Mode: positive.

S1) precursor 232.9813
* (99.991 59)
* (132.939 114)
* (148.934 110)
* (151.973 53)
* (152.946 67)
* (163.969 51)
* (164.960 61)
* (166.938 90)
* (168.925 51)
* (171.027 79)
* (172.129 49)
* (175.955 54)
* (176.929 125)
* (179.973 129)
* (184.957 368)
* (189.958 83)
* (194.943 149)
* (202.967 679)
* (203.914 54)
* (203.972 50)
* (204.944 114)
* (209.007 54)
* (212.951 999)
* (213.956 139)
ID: Reads as inorganic or metal-containing ion. tR 2.1 min.

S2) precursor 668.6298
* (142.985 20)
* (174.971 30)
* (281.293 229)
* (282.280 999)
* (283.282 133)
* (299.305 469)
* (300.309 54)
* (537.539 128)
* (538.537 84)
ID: Candidate ion formulas, none certain: C40H82N3O4+ (50% of fragment height). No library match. tR 10.4 min.

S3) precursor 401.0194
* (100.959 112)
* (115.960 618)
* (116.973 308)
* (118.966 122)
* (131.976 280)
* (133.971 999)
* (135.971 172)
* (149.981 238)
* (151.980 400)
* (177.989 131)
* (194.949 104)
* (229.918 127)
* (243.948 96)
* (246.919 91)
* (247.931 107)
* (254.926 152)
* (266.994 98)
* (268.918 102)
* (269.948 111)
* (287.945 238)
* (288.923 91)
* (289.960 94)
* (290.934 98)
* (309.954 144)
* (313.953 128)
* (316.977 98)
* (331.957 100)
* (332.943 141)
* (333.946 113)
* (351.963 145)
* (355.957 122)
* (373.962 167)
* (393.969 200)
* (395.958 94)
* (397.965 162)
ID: Reads as inorganic or metal-containing ion. tR 13.4 min.

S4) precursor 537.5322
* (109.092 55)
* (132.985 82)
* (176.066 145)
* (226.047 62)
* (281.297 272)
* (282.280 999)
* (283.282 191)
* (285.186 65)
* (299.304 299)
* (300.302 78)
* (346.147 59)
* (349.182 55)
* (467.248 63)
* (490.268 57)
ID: Candidate ion formulas, none certain: C34H69N2O2+ (40% of fragment height). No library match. tR 12.5 min.

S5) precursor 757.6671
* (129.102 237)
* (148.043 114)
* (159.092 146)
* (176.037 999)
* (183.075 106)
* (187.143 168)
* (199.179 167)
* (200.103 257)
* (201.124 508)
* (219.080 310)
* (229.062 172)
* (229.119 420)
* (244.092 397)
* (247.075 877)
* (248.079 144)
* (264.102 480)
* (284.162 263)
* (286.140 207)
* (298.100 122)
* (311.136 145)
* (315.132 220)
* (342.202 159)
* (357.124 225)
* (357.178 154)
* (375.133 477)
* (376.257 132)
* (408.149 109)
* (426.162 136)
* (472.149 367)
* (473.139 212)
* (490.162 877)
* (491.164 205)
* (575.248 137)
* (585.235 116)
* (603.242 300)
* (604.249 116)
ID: By mass alone: 159.092 C10H11N2+. Formula: undetermined. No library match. tR 6.7 min.

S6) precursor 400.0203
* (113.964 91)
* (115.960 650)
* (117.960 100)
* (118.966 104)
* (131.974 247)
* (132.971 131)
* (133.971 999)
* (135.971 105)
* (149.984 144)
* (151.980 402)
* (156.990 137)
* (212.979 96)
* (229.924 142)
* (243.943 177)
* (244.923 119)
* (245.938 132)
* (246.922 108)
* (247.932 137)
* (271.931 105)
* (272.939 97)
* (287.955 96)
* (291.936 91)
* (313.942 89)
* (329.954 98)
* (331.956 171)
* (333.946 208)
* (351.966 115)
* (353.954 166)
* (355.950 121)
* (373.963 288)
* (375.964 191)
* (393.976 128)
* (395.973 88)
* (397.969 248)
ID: Reads as inorganic or metal-containing ion. tR 13.5 min.

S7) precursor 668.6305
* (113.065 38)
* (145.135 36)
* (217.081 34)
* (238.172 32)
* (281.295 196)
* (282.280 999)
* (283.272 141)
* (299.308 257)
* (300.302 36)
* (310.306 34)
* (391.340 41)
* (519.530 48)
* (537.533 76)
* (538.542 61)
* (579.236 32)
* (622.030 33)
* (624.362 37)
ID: Candidate ion formulas, none certain: C45H82NO2+ (28% of fragment height). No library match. tR 11.0 min.

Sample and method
Mass spectrometer: maXis
Run type: blank
Method: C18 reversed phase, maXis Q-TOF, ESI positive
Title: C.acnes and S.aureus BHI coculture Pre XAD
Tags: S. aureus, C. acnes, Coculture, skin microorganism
